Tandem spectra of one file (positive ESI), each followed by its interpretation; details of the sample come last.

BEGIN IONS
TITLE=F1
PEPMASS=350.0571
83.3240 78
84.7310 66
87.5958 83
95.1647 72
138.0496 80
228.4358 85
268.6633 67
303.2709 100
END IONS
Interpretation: Composition C10H14N4O8P+; not identified further. The selected precursor is its M+1 isotope peak. The spectrum may be mixed. RT = 12.5 min Energy setting: 50.

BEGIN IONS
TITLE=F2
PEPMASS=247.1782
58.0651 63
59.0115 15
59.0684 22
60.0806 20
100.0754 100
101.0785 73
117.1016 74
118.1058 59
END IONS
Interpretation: Unknown. The spectrum may be mixed. RT = 12.5 min Energy setting: 50.

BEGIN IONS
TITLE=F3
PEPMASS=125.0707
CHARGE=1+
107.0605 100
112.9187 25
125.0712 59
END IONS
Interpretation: C6H9N2O+; most likely C6H8N2O as [M+H]+. No structure assigned. This scan alone may not settle the call. Estimated probability 0.78. RT = 13.2 min Energy setting: 50.
Structure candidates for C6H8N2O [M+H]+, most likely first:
- 2,4-diaminophenol, Nc1ccc(O)c(N)c1 (0.35)
- 4-aminopyridine-3-methanol, Nc1ccncc1CO (0.03)
- other (0.62)
Assigned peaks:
- 107.0605: C6H7N2+
- 125.0712: C6H9N2O+ precursor

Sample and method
Source: Homo sapiens (uninfected)
Acquired on: Thermo Orbitrap Exploris 240
Dose: 41 µM
Health: uninfected
Material: red blood cells
Time: 8 h
This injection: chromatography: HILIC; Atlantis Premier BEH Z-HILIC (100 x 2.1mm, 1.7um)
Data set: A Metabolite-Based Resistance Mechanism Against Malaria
